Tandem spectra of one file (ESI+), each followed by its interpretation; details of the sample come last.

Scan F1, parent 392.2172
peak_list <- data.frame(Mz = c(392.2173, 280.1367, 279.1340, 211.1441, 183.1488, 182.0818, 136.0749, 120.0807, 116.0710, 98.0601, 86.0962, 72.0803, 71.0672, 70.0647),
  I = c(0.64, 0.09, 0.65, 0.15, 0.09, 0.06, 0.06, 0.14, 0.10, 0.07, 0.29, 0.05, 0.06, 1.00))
[M+H]+ of C20H29N3O5; a weak lead is Ile-Pro-Tyr, CCC(C)C(N)C(=O)N1CCCC1C(=O)NC(Cc1ccc(O)cc1)C(=O)O or something close to it. RT = 5.0 min.
Candidates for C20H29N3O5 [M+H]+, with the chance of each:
Ile-Pro-Tyr, CCC(C)C(N)C(=O)N1CCCC1C(=O)NC(Cc1ccc(O)cc1)C(=O)O, p=29%
Leu-Pro-Tyr, CC(C)CC(N)C(=O)N1CCCC1C(=O)NC(Cc1ccc(O)cc1)C(=O)O, p=15%
other, p=56%
Peak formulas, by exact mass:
70.0647 C4H8N+
72.0803 C4H10N+
86.0962 C5H12N+
98.0601 C5H8NO+
116.0710 C5H10NO2+
120.0807 C8H10N+
136.0749 C8H10NO+
182.0818 C9H12NO3+
183.1488 C10H19N2O+
211.1441 C11H19N2O2+
279.1340 C14H19N2O4+
392.2173 C20H30N3O5+ precursor

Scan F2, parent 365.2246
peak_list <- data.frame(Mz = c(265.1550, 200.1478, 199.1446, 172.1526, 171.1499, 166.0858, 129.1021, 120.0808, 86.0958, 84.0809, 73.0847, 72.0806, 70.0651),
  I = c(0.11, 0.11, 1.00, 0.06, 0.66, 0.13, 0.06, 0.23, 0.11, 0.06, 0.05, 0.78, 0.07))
[M+H]+ of C19H29N3O4; a weak lead is Val-Val-Phe, CC(C)C(N)C(=O)NC(C(=O)NC(Cc1ccccc1)C(=O)O)C(C)C or something close to it. The selected precursor is its M+1 isotope peak. RT = 5.5 min

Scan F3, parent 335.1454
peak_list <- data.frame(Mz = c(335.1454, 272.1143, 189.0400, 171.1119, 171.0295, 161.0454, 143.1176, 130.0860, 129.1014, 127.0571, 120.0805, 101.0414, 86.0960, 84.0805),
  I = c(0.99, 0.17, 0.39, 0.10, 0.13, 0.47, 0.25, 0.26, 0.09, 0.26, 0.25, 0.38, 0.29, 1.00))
[M+H]+ of C14H26N2O3S2; best candidate, uncertain: Lipoyllysine, NC(CCCCNC(=O)CCCCC1CCSS1)C(=O)O. Class: Dithiolanes. RT = 5.9 min.
Candidates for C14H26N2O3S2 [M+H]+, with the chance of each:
Lipoyllysine, NC(CCCCNC(=O)CCCCC1CCSS1)C(=O)O, p=64%
6-amino-2-[5-(dithiolan-3-yl)pentanoylamino]hexanoic acid, NCCCCC(NC(=O)CCCCC1CCSS1)C(=O)O, p=5%
other, p=31%
Peak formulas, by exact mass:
84.0805 C5H10N+
86.0960 C5H12N+
101.0414 C5H9S+
120.0805 C8H10N+
127.0571 C7H11S+
129.1014 C6H13N2O+
130.0860 C6H12NO2+
143.1176 C7H15N2O+
161.0454 C7H13S2+
171.0295 C8H11S2+
171.1119 C8H15N2O2+
189.0400 C8H13OS2+
272.1143 C13H22NOS2+
335.1454 C14H27N2O3S2+ precursor

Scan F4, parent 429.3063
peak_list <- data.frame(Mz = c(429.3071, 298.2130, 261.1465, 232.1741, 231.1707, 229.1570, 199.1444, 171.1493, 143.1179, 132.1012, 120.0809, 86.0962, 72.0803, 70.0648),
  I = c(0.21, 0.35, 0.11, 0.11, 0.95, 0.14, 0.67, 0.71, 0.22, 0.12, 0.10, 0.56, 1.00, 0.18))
C21H41N4O5+; most likely C21H40N4O5 as [M+H]+. No structure assigned. A better scan would help confirm this. RT = 6.0 min.
Peak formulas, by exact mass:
70.0648 C4H8N+
72.0803 C4H10N+
86.0962 C5H12N+
120.0809 C8H10N+
132.1012 C6H14NO2+
143.1179 C7H15N2O+
171.1493 C9H19N2O+
199.1444 C10H19N2O2+
231.1707 C11H23N2O3+
261.1465 C11H21N2O5+
298.2130 C15H28N3O3+
429.3071 C21H41N4O5+ precursor

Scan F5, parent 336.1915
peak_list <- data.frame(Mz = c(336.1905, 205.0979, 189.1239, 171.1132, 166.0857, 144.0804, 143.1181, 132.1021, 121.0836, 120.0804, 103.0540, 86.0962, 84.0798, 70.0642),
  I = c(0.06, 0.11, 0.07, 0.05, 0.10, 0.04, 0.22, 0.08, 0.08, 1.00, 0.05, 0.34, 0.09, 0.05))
[M+H]+ of C17H25N3O4; a weak lead is Gly-Leu-Phe, CC(C)CC(NC(=O)CN)C(=O)NC(Cc1ccccc1)C(=O)O or something close to it. RT = 6.1 min.
Candidates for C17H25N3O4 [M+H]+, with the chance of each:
Gly-Leu-Phe, CC(C)CC(NC(=O)CN)C(=O)NC(Cc1ccccc1)C(=O)O, p=29%
Gly-Phe-Leu, CC(C)CC(NC(=O)C(Cc1ccccc1)NC(=O)CN)C(=O)O, p=5%
Gly-Phe-Ile, CCC(C)C(NC(=O)C(Cc1ccccc1)NC(=O)CN)C(=O)O, p=5%
Gly-Ile-Phe, CCC(C)C(NC(=O)CN)C(=O)NC(Cc1ccccc1)C(=O)O, p=5%
other, p=56%
Peak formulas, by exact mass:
70.0642 C4H8N+
84.0798 C5H10N+
86.0962 C5H12N+
103.0540 C8H7+
120.0804 C8H10N+
132.1021 C6H14NO2+
143.1181 C7H15N2O+
144.0804 C10H10N+
166.0857 C9H12NO2+
171.1132 C8H15N2O2+
189.1239 C8H17N2O3+
205.0979 C11H13N2O2+
336.1905 C17H26N3O4+ precursor

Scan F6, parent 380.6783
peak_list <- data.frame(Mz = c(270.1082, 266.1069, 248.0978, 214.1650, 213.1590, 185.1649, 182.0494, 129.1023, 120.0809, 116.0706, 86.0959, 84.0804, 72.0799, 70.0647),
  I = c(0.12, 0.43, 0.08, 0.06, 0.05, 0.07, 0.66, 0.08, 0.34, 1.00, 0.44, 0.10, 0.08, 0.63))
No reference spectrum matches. Formula: undetermined. Fragments with one fitting formula: 120.0809 C8H10N+, 116.0706 C5H10NO2+, 86.0959 C5H12N+, 84.0804 C5H10N+, 72.0799 C4H10N+, 70.0647 C4H8N+. Often a marker: 120.0809 (phenylalanine immonium), 86.0959 (leucine or isoleucine immonium), 70.0647 (proline immonium); isomers are possible. RT = 6.4 min

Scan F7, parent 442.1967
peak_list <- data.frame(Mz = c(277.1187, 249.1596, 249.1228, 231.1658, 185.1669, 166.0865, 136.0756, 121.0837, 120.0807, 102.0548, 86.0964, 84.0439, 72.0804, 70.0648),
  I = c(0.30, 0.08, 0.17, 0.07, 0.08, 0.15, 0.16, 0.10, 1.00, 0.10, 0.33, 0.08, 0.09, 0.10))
[M+H]+ of C23H27N3O6; a weak lead is Glu-Phe-Phe, NC(CCC(=O)O)C(=O)NC(Cc1ccccc1)C(=O)NC(Cc1ccccc1)C(=O)O or something close to it. RT = 6.6 min.
Candidates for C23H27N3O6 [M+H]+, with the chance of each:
Glu-Phe-Phe, NC(CCC(=O)O)C(=O)NC(Cc1ccccc1)C(=O)NC(Cc1ccccc1)C(=O)O, p=9%
Phe-Glu-Phe, NC(Cc1ccccc1)C(=O)NC(CCC(=O)O)C(=O)NC(Cc1ccccc1)C(=O)O, p=5%
other, p=86%
Peak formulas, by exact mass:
70.0648 C4H8N+
72.0804 C4H10N+
84.0439 C4H6NO+
86.0964 C5H12N+
102.0548 C4H8NO2+
120.0807 C8H10N+
136.0756 C8H10NO+
166.0865 C9H12NO2+
249.1228 C13H17N2O3+
249.1596 C14H21N2O2+
277.1187 C14H17N2O4+

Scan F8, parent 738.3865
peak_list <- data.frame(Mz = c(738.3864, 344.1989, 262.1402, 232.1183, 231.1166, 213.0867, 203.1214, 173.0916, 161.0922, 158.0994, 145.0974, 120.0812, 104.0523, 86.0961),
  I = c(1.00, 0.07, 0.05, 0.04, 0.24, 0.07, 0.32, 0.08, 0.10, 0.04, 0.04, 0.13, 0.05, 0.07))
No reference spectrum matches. Formula: undetermined. Fragments with one fitting formula: 120.0812 C8H10N+, 86.0961 C5H12N+. Often a marker: 120.0812 (phenylalanine immonium), 86.0961 (leucine or isoleucine immonium); isomers are possible. RT = 6.8 min

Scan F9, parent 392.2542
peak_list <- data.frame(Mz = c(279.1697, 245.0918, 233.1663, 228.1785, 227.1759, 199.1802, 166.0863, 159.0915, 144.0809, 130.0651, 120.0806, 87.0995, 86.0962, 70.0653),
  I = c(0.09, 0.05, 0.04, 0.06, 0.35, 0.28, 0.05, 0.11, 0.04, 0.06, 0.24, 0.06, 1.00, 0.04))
[M+H]+ of C21H33N3O4; a weak lead is Leu-Ile-Phe, CCC(C)C(NC(=O)C(N)CC(C)C)C(=O)NC(Cc1ccccc1)C(=O)O or something close to it. RT = 6.8 min.
Candidates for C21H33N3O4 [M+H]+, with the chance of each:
Leu-Leu-Phe, CC(C)CC(N)C(=O)NC(CC(C)C)C(=O)NC(Cc1ccccc1)C(=O)O, p=14%
Ile-Leu-Phe, CCC(C)C(N)C(=O)NC(CC(C)C)C(=O)NC(Cc1ccccc1)C(=O)O, p=5%
Ile-Ile-Phe, CCC(C)C(N)C(=O)NC(C(=O)NC(Cc1ccccc1)C(=O)O)C(C)CC, p=4%
Leu-Ile-Phe, CCC(C)C(NC(=O)C(N)CC(C)C)C(=O)NC(Cc1ccccc1)C(=O)O, p=3%
other, p=74%
Peak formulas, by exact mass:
70.0653 C4H8N+
86.0962 C5H12N+
120.0806 C8H10N+
130.0651 C9H8N+
159.0915 C10H11N2+
166.0863 C9H12NO2+
199.1802 C11H23N2O+
227.1759 C12H23N2O2+
233.1663 C14H21N2O+
279.1697 C15H23N2O3+

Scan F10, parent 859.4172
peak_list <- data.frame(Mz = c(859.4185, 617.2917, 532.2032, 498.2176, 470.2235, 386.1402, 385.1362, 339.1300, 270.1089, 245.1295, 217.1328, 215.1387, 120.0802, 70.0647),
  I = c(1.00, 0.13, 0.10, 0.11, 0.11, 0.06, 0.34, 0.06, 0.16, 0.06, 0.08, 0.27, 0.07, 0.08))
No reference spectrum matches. Formula: undetermined. Fragments with one fitting formula: 70.0647 C4H8N+. Often a marker: 70.0647 (proline immonium); isomers are possible. RT = 7.0 min

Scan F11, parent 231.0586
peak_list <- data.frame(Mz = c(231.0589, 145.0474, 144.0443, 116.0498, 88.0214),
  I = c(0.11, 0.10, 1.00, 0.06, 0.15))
[M+H]+ of C12H10N2OS; best candidate, uncertain: 3-(4,5-dihydro-1,3-thiazole-2-carbonyl)-1H-indole, O=C(C1=NCCS1)c1c[nH]c2ccccc12. RT = 7.9 min.
Candidates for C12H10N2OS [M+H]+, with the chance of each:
3-(4,5-dihydro-1,3-thiazole-2-carbonyl)-1H-indole, O=C(C1=NCCS1)c1c[nH]c2ccccc12, p=56%
other, p=44%
Peak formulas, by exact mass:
88.0214 C3H6NS+
116.0498 C8H6N+
144.0443 C9H6NO+
231.0589 C12H11N2OS+ precursor

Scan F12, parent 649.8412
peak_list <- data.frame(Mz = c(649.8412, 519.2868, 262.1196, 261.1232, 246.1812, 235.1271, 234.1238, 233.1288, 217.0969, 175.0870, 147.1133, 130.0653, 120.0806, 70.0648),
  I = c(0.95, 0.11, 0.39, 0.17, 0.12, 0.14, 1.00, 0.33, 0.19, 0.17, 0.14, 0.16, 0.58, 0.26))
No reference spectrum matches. Formula: undetermined. Fragments with one fitting formula: 130.0653 C9H8N+, 120.0806 C8H10N+, 70.0648 C4H8N+. Often a marker: 130.0653 (indole methylene), 120.0806 (phenylalanine immonium), 70.0648 (proline immonium); isomers are possible. RT = 8.0 min

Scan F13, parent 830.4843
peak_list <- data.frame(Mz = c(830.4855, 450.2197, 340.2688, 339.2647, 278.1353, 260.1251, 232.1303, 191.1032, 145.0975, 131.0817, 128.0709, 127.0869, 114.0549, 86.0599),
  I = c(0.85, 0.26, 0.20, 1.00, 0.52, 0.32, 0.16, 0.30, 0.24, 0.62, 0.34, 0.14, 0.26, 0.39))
Likely Amphibactin S, CCCCCCC=CCCCCCC(=O)NC(CCCN(O)C(C)=O)C(=O)NC(CCCN(O)C(C)=O)C(=O)NC(CO)C(=O)NC(CCCN(O)C(C)=O)C(=O)O or a close isomer (C38H67N7O13, [M+H]+). RT = 10.5 min.
Candidates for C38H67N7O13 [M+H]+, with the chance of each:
Amphibactin S, CCCCCCC=CCCCCCC(=O)NC(CCCN(O)C(C)=O)C(=O)NC(CCCN(O)C(C)=O)C(=O)NC(CO)C(=O)NC(CCCN(O)C(C)=O)C(=O)O, p=78%
other, p=22%
Peak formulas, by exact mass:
86.0599 C4H8NO+
114.0549 C5H8NO2+
127.0869 C6H11N2O+
128.0709 C6H10NO2+
131.0817 C5H11N2O2+
145.0975 C6H13N2O2+
339.2647 C19H35N2O3+
830.4855 C38H68N7O13+ precursor

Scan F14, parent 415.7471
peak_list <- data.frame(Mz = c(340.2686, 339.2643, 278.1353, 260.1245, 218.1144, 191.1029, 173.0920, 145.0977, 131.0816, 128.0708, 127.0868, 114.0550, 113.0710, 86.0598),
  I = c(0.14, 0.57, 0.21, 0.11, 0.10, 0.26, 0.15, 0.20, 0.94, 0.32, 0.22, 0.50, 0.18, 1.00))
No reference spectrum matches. Formula: undetermined. Fragments with one fitting formula: 114.0550 C5H8NO2+, 113.0710 C5H9N2O+, 86.0598 C4H8NO+. RT = 10.6 min

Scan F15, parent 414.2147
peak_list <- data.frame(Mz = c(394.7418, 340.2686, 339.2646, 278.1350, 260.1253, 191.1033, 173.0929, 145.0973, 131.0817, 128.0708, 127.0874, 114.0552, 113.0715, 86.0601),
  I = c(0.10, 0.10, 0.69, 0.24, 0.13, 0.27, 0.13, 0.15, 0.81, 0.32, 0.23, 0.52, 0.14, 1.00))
Ion formula probably C21H33KN3O3+. This ion alone may not settle the call. RT = 10.6 min.
Peak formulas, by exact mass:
86.0601 C4H8NO+
113.0715 C5H9N2O+
114.0552 C5H8NO2+
127.0874 C6H11N2O+
128.0708 C6H10NO2+
131.0817 C5H11N2O2+
145.0973 C6H13N2O2+
173.0929 C7H13N2O3+

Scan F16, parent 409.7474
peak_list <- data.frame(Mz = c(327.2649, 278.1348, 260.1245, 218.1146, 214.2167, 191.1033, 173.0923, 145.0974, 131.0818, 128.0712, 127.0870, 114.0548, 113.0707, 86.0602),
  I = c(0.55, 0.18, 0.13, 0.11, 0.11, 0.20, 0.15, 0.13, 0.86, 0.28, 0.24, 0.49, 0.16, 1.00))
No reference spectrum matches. Formula: undetermined. Fragments with one fitting formula: 128.0712 C6H10NO2+, 114.0548 C5H8NO2+, 113.0707 C5H9N2O+, 86.0602 C4H8NO+. RT = 10.7 min

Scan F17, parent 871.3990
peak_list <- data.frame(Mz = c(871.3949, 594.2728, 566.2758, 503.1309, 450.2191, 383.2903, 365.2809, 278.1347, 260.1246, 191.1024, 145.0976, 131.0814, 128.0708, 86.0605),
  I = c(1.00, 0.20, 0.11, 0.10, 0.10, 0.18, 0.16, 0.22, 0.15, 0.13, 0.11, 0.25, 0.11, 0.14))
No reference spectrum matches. Formula: undetermined. Fragments with one fitting formula: 86.0605 C4H8NO+. RT = 11.0 min

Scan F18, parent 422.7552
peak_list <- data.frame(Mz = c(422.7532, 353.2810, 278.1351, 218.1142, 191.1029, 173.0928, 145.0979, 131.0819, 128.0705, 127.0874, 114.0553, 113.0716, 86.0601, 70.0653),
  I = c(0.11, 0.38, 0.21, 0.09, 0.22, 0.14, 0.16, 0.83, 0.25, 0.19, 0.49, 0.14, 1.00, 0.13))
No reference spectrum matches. Formula: undetermined. Fragments with one fitting formula: 127.0874 C6H11N2O+, 114.0553 C5H8NO2+, 113.0716 C5H9N2O+, 86.0601 C4H8NO+, 70.0653 C4H8N+. RT = 11.0 min

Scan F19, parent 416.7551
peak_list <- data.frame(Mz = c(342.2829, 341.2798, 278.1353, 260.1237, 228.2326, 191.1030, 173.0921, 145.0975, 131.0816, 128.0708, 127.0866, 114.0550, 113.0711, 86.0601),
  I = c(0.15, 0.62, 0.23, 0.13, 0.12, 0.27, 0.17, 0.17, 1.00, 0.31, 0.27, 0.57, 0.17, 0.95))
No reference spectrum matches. Formula: undetermined. Fragments with one fitting formula: 114.0550 C5H8NO2+, 113.0711 C5H9N2O+, 86.0601 C4H8NO+. RT = 11.3 min

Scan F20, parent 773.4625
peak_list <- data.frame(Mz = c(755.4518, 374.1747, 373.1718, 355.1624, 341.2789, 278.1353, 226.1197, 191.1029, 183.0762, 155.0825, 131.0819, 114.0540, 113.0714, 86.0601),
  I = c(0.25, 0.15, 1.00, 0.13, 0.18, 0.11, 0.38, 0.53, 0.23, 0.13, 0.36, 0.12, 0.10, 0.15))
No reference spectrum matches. Formula: undetermined. Mass differences fit H2O to 755.4518. Fragments with one fitting formula: 113.0714 C5H9N2O+, 86.0601 C4H8NO+. RT = 11.3 min

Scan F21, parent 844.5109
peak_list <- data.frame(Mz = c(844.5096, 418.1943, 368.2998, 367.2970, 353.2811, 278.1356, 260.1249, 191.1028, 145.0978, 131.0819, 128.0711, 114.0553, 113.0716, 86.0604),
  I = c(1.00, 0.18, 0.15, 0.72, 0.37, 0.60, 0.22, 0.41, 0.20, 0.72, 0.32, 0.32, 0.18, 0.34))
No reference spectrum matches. Formula: undetermined. Fragments with one fitting formula: 114.0553 C5H8NO2+, 113.0716 C5H9N2O+, 86.0604 C4H8NO+. RT = 11.3 min

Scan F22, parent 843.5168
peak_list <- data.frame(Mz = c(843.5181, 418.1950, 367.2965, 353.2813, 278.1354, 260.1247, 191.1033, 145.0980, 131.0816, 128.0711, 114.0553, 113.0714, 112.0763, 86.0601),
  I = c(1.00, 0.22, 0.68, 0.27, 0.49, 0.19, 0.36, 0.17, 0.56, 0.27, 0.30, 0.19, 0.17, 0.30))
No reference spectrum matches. Formula: undetermined. Fragments with one fitting formula: 114.0553 C5H8NO2+, 113.0714 C5H9N2O+, 112.0763 C6H10NO+, 86.0601 C4H8NO+. RT = 11.3 min

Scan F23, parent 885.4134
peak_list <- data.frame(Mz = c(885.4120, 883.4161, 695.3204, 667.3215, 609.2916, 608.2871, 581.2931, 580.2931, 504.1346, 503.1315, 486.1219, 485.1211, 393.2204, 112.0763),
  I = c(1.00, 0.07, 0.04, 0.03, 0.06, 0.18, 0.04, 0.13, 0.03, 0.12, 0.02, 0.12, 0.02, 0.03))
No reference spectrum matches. Formula: undetermined. Fragments with one fitting formula: 112.0763 C6H10NO+. RT = 11.5 min

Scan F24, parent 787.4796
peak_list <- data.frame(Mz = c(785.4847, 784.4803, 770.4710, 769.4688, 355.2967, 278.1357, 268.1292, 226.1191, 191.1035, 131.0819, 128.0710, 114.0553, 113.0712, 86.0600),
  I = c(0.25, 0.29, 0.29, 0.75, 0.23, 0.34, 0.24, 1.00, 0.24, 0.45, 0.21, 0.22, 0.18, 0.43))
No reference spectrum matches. Formula: undetermined. Mass differences fit H2O to 769.4688. Fragments with one fitting formula: 114.0553 C5H8NO2+, 113.0712 C5H9N2O+, 86.0600 C4H8NO+. RT = 12.0 min

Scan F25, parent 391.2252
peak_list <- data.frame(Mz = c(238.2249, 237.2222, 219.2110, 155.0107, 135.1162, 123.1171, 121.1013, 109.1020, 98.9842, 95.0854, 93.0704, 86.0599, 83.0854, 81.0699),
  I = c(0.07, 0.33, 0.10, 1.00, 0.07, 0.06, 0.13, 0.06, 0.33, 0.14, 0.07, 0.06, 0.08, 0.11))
Ion formula probably C19H36O6P+. RT = 12.2 min.
Peak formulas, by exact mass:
81.0699 C6H9+
83.0854 C6H11+
93.0704 C7H9+
95.0854 C7H11+
98.9842 H4O4P+
109.1020 C8H13+
121.1013 C9H13+
123.1171 C9H15+
135.1162 C10H15+
155.0107 C3H8O5P+
219.2110 C16H27+
237.2222 C16H29O+

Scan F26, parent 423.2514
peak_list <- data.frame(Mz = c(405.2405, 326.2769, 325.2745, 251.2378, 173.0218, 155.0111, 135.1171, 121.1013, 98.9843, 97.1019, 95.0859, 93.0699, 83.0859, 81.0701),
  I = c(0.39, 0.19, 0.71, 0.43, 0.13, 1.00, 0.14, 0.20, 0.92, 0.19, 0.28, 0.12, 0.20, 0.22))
Tentatively the lipid LPA 17:1 (C20H39O7P, [M+H]+). RT = 12.8 min.
Peak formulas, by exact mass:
81.0701 C6H9+
83.0859 C6H11+
93.0699 C7H9+
95.0859 C7H11+
97.1019 C7H13+
98.9843 H4O4P+
121.1013 C9H13+
135.1171 C10H15+
155.0111 C3H8O5P+
173.0218 C3H10O6P+
251.2378 C17H31O+
325.2745 C20H37O3+
405.2405 C20H38O6P+

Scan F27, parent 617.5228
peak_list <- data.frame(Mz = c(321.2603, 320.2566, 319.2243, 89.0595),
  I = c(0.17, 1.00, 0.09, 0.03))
The ion is C36H70N2NaO4+. A better scan would help confirm this. RT = 13.8 min

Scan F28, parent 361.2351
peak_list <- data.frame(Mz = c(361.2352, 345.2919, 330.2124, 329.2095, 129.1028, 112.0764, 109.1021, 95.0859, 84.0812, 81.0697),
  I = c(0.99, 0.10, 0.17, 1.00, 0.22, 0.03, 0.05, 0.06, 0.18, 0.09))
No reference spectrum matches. Formula: undetermined. Mass differences fit CH4O to 329.2095. Fragments with one fitting formula: 129.1028 C6H13N2O+, 109.1021 C8H13+, 95.0859 C7H11+, 84.0812 C5H10N+, 81.0697 C6H9+. Often a marker: 84.0812 (lysine or pipecolate immonium); isomers are possible. RT = 14.4 min

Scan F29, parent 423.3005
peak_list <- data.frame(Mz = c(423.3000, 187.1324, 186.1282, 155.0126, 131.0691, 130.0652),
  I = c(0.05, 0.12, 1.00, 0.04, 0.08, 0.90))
Ion formula probably C27H39N2O2+. A better scan would help confirm this. RT = 15.0 min.
Peak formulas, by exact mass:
130.0652 C9H8N+
186.1282 C13H16N+
423.3000 C27H39N2O2+ precursor

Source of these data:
Sample origin: Vibrio coralliilyticus
Mass spectrometer: impact II
Sample: material: bacterial culture from coral isolate; extract: fresh (wet) material
